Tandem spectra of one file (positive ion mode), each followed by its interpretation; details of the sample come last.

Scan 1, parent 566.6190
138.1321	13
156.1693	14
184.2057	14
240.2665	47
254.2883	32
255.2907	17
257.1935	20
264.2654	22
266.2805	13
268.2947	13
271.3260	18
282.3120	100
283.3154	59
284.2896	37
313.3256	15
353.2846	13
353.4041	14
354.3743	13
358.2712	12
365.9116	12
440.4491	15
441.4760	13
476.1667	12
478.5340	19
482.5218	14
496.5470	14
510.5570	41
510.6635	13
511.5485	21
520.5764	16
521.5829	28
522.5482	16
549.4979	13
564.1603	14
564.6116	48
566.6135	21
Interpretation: Mass differences fit C2H6O to 520.5764, C4H8 to 510.5570. Observed at 10.9 min.

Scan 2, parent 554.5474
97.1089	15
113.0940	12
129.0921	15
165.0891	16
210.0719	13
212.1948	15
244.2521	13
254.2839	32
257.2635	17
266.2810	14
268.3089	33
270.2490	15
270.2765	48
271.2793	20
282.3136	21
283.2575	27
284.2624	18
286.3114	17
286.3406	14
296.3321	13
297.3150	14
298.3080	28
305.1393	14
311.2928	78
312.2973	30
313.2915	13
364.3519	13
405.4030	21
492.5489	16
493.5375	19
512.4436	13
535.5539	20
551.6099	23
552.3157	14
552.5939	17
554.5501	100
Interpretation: Ion formula probably C35H72NO3+. This scan alone may not settle the call. Some main peaks are unassigned, so the spectrum may be mixed. Observed at 11.1 min.

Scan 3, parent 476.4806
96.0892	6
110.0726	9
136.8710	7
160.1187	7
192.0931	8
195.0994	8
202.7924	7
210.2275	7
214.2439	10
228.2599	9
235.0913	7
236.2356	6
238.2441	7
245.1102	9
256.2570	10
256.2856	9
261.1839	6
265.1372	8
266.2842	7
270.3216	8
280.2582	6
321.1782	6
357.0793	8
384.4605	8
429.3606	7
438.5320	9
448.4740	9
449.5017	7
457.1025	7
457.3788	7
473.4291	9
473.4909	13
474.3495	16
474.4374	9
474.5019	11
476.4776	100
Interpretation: Ion formula probably C30H63NNaO+. Another ion of the same compound would help confirm this. Observed at 11.1 min.

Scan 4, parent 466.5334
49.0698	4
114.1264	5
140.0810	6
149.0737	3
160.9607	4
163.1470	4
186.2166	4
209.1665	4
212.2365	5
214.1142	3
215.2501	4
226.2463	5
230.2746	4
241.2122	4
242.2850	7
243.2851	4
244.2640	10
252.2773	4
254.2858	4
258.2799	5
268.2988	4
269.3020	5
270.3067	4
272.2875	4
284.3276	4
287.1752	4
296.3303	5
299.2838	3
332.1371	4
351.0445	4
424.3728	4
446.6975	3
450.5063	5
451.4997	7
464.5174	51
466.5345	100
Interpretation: Ion formula probably C32H68N+. Observed at 11.1 min.

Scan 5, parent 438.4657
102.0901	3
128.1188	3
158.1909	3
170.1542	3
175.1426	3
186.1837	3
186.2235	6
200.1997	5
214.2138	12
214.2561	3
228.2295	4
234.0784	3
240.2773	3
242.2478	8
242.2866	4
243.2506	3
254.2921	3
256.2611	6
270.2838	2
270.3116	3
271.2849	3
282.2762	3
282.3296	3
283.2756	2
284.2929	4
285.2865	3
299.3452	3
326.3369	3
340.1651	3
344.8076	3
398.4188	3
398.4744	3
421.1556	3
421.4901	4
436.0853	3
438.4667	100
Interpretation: Ion formula probably C29H60NO+. This scan alone may not settle the call. Observed at 11.2 min.

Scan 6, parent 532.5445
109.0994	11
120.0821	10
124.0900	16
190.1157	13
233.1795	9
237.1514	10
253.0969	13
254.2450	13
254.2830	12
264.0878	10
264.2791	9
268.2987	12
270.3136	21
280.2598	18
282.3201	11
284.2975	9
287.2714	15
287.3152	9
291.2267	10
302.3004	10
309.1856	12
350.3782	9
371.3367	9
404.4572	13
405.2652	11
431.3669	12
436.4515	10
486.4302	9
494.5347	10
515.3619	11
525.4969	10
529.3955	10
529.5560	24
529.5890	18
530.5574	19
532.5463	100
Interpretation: Ion formula probably C36H70NO+. This scan alone may not settle the call. Some main peaks are unassigned, so the spectrum may be mixed. Observed at 11.3 min.

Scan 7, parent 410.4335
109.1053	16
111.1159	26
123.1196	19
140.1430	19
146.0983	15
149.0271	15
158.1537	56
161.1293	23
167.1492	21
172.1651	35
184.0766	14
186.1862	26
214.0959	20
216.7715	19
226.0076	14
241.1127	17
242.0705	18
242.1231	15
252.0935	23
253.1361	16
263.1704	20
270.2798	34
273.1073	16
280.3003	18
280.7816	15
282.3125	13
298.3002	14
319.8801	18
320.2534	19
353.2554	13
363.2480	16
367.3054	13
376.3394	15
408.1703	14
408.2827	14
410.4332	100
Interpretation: Ion formula probably C27H56NO+. This scan alone may not settle the call. Some main peaks are unassigned, so the spectrum may be mixed. Observed at 11.4 min.

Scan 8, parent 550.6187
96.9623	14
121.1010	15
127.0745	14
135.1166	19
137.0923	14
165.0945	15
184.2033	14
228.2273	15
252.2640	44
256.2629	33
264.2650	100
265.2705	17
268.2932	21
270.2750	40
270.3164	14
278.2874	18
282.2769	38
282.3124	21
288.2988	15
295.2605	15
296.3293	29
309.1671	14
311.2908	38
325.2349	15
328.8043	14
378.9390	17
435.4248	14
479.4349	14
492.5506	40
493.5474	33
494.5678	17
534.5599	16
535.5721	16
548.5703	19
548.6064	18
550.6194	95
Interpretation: By mass alone: 135.1166 C10H15+, 121.1010 C9H13+. Observed at 11.4 min.

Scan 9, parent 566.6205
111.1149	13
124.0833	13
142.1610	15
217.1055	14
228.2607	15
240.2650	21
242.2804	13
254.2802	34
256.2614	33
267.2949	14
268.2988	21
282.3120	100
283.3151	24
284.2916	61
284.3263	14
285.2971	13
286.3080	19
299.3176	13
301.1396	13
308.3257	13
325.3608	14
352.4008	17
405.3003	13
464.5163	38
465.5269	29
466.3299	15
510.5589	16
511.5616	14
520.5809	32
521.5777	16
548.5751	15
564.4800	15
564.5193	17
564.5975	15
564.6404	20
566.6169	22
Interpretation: Ion formula probably C38H80NO+. This scan alone may not settle the call. Some main peaks are unassigned, so the spectrum may be mixed. Observed at 11.5 min.

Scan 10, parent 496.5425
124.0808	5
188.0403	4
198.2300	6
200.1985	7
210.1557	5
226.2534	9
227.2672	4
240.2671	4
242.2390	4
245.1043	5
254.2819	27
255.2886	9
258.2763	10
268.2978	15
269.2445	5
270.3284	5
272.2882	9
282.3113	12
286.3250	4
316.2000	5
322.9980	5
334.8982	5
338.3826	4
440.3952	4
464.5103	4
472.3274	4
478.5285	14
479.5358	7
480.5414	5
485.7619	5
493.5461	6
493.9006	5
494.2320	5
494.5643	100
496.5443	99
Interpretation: Ion formula probably C33H70NO+. This scan alone may not settle the call. Observed at 11.6 min.

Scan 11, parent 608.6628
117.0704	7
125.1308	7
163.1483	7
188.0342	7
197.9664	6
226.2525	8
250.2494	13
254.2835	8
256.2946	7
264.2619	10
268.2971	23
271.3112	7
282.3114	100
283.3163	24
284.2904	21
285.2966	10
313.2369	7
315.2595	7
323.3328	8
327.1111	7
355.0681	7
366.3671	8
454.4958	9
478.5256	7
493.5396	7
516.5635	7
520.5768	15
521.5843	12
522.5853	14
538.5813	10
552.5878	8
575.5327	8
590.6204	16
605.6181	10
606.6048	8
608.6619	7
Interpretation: By mass alone: 163.1483 C12H19+, 117.0704 C9H9+. Observed at 11.7 min.

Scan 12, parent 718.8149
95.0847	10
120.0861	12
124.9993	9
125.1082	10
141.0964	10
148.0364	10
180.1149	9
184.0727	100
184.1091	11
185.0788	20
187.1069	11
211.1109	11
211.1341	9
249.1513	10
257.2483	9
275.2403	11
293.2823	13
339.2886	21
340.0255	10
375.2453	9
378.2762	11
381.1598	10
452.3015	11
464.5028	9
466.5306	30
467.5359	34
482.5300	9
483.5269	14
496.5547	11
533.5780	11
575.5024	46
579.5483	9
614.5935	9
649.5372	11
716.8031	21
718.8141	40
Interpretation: By mass alone: 125.1082 C7H13N2+, 95.0847 C7H11+. Observed at 11.8 min.

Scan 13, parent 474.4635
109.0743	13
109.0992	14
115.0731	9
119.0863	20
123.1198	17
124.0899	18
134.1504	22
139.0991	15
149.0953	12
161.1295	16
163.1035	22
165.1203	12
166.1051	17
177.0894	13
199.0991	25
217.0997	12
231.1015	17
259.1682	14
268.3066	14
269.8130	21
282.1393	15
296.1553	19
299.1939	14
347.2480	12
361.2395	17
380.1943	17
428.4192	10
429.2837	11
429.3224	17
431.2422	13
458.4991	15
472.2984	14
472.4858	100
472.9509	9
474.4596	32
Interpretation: Ion formula probably C30H61NNaO+. Another ion of the same compound would help confirm this. Some main peaks are unassigned, so the spectrum may be mixed. Observed at 11.9 min.

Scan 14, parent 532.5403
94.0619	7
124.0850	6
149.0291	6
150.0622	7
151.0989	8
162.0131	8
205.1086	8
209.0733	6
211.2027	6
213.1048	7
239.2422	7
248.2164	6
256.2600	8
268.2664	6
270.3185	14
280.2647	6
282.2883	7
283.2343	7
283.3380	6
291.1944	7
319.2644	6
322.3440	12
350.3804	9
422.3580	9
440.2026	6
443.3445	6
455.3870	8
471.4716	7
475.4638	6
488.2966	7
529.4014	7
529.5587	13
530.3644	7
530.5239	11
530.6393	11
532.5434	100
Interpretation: Ion formula probably C34H71NNaO+. Another ion of the same compound would help confirm this. Observed at 11.9 min.

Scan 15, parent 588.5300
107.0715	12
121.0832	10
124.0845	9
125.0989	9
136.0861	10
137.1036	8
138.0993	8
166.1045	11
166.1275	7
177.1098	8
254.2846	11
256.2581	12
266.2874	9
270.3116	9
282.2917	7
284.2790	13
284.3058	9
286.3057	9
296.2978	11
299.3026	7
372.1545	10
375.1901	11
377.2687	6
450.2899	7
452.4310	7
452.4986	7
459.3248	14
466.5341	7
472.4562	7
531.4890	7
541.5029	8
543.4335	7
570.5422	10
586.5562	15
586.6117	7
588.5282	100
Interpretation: Ion formula probably C36H71NNaO3+. Another ion of the same compound would help confirm this. Observed at 11.9 min.

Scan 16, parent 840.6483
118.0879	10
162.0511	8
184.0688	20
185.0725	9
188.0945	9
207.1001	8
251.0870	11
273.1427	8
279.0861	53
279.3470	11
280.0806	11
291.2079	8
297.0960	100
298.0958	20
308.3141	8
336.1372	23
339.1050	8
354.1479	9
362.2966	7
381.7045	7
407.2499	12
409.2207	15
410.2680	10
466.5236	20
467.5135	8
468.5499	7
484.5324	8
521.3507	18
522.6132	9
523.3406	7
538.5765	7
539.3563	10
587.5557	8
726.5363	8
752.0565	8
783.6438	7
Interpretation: Ion formula probably C48H91NO8P+. Observed at 11.9 min.

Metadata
Species named by the depositors: Pseudomonas aeruginosa group
MS platform: maXis
Study design: Sputum samples from people with cystic fibrosis, healthy controls and a control group were grown in artificial media mimicking the CF lung at different pH values. The design tests how medium pH affects the metabolome of the resulting cultures. Raw sputum samples are also included.
Material: sputum (uncultured)
Health: cystic fibrosis
Dataset: WinCF pH Experiments
Keywords: cystic fibrosis
